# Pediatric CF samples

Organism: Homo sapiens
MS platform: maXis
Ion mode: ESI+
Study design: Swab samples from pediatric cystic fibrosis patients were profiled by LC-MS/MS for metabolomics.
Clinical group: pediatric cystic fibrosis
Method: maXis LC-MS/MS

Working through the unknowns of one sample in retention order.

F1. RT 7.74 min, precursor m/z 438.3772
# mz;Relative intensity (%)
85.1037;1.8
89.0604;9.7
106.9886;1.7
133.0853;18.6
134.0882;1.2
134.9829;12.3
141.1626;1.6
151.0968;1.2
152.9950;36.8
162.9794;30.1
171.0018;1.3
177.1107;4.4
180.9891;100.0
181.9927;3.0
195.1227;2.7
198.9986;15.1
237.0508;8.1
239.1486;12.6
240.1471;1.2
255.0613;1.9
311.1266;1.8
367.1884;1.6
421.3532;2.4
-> Likely formula C23H48O6 ([M+NH4]+, ion C23H52NO6+). Much of the strong signal is not assigned to this ion.

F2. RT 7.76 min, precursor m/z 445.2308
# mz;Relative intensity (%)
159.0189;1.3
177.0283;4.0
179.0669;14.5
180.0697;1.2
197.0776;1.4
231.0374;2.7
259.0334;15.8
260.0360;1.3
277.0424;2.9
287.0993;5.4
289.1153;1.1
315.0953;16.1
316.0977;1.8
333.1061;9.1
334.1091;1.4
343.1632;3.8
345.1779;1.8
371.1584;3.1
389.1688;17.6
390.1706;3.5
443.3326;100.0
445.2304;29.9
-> Best ion formula, uncertain: C20H39NaO7P+.

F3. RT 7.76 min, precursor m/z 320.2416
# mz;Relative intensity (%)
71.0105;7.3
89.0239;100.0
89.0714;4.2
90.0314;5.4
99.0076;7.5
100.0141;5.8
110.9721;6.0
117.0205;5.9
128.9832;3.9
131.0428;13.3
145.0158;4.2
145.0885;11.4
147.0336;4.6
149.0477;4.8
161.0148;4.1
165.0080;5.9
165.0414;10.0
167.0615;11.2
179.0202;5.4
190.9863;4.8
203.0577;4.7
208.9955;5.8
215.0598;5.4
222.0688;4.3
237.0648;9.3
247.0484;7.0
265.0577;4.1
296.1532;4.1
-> Best ion formula, uncertain: C16H34NO5+. A better scan would help confirm this.
Peak formulas, by exact mass: 89.0239 C3H5O3+; 99.0076 C4H3O3+; 145.0885 C10H11N+•

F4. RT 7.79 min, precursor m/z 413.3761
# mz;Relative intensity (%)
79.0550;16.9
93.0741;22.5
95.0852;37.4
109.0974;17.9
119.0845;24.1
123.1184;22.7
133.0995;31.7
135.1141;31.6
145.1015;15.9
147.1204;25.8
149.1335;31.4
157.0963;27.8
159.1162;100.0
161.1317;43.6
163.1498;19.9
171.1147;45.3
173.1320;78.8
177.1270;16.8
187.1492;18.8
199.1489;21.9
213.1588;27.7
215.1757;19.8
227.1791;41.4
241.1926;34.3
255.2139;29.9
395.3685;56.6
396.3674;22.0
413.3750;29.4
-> The ion is C29H49O+.

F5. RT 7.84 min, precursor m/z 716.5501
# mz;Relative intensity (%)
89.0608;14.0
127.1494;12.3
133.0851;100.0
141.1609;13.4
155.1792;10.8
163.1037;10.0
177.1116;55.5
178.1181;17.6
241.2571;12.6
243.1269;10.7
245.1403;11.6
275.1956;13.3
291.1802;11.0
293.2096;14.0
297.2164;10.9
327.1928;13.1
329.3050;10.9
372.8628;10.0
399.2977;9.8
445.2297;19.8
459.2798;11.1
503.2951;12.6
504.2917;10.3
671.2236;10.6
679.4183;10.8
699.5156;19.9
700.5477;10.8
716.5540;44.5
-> Likely formula C36H74O12 ([M+NH4]+, ion C36H78NO12+).
Possible structures for C36H74O12 [M+NH4]+ (probability): CCCCCCCCCCCCCCOCCOCCOCCOCCOCCOCCOCCOCCOCCOCCOCCO 0.14; CCCCCCCCOCCOCCOCCOCCOCCOCCOCCOCCOCCOCCOCCOCCCCCC 0.04; something else 0.82
Peak formulas, by exact mass: 133.0851 C6H13O3+; 155.1792 C11H23+; 177.1116 C8H17O4+; 245.1403 C15H19NO2+•; 291.1802 C14H27O6+; 293.2096 C18H29O3+; 327.1928 C21H27O3+; 329.3050 C20H41O3+; 459.2798 C20H43O11+; 716.5540 C36H78NO12+ (precursor)

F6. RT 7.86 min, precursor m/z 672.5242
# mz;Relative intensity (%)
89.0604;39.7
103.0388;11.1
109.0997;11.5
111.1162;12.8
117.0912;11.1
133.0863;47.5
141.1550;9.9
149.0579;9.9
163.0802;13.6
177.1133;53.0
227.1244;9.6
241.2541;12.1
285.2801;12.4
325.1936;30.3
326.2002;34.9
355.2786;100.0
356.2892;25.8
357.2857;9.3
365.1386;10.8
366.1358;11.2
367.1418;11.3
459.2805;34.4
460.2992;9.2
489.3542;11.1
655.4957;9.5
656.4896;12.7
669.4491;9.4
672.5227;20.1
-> Best ion formula, uncertain: C34H74NO11+.

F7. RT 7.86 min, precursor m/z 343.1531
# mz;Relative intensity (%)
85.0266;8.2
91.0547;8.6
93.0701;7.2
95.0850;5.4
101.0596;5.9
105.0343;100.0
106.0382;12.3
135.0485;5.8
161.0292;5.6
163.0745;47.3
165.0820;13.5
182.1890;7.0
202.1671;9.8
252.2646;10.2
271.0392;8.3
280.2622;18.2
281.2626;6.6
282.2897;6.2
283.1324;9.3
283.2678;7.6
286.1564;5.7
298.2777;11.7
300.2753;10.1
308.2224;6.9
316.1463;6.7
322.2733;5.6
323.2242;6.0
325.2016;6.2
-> The ion is C20H23O5+.

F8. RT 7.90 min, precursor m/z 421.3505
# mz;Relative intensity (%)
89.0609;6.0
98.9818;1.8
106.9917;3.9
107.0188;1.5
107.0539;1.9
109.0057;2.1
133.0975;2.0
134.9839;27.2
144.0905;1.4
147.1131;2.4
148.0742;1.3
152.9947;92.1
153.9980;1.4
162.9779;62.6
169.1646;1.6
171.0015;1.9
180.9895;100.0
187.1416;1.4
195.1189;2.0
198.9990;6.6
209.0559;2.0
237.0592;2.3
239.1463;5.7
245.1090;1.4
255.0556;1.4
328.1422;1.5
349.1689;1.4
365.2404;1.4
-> Best ion formula, uncertain: C23H49O6+. This ion alone may not settle the call. Much of the strong signal is not assigned to this ion.

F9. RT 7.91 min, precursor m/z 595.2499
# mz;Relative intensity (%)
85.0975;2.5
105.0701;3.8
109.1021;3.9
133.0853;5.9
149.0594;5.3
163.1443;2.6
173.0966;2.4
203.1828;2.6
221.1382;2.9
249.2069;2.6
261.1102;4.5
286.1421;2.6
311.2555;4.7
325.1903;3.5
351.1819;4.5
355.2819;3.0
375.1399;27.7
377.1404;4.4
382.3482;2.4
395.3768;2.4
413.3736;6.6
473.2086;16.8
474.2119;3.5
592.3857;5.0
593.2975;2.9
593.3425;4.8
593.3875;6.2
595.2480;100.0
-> Best ion formula, uncertain: C31H40NaO10+.

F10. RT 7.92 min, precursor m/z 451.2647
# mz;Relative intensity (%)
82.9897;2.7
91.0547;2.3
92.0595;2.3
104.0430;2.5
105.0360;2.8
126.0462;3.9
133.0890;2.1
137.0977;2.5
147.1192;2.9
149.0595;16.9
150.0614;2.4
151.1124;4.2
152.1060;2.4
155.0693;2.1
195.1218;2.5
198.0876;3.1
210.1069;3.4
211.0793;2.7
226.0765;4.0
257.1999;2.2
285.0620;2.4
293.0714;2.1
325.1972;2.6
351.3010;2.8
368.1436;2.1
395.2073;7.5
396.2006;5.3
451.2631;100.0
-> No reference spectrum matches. No confident formula. Low-mass fragments fit 91.0547 C7H7+.

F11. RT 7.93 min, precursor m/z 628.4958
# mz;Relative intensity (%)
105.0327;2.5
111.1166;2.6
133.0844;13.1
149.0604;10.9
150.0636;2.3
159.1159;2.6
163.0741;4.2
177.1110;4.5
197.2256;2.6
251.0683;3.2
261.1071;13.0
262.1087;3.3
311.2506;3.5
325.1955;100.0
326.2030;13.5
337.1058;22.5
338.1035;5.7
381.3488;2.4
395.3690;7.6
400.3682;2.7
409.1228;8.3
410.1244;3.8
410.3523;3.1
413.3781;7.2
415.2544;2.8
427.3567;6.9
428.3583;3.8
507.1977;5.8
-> Best ion formula, uncertain: C32H70NO10+.

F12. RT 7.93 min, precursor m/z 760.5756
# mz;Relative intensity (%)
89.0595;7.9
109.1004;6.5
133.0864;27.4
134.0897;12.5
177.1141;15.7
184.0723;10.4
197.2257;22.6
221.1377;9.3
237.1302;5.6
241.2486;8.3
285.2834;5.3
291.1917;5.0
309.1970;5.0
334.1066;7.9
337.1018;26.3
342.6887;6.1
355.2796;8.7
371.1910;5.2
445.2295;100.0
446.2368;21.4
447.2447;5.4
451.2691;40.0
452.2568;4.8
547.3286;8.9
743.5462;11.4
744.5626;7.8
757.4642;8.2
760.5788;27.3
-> Best ion formula, uncertain: C38H82NO13+. A better scan would help confirm this.

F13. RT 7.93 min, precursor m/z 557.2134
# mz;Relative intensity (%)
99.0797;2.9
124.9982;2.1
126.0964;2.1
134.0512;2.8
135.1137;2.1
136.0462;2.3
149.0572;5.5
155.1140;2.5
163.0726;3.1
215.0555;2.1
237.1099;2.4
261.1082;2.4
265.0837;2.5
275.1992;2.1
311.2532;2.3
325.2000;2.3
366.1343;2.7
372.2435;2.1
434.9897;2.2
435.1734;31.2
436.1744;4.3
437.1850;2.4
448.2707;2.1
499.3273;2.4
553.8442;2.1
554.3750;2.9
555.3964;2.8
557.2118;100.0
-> Best ion formula, uncertain: C31H34NaO8+. A better scan would help confirm this.

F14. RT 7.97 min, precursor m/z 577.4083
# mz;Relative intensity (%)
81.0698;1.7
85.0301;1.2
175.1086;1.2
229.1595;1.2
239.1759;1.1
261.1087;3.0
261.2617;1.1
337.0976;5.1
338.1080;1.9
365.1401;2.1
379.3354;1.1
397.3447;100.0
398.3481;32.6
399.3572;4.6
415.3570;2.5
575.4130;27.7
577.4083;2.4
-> Best ion formula, uncertain: C34H57O7+. A better scan would help confirm this.
Possible structures for C34H56O7 [M+H]+ (probability): CC(C)C(C)CCC(C)C1CCC2C3CC=C4CC(OC5OC(CO)C(O)C(O)C5O)CCC4(C)C3C(=O)CC12C 0.11; CC1CCC2(CC3CC4C5CCC6CC(OC7OC(CO)C(O)C(O)C7O)CCC6(C)C5CCC4(C)C3C2C)OC1 0.07; something else 0.82
Peak formulas, by exact mass: 397.3447 C28H45O+; 577.4083 C34H57O7+ (precursor)

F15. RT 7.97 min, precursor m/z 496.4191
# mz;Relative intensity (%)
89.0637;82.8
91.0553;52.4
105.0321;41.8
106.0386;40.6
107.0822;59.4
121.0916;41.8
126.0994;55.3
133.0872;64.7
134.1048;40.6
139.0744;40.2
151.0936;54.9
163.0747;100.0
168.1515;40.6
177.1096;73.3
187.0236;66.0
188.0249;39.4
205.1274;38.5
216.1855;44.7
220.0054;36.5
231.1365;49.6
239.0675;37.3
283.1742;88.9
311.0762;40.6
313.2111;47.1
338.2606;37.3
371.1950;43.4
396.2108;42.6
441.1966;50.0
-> Best ion formula, uncertain: C26H58NO7+. Much of the strong signal is not assigned to this ion.
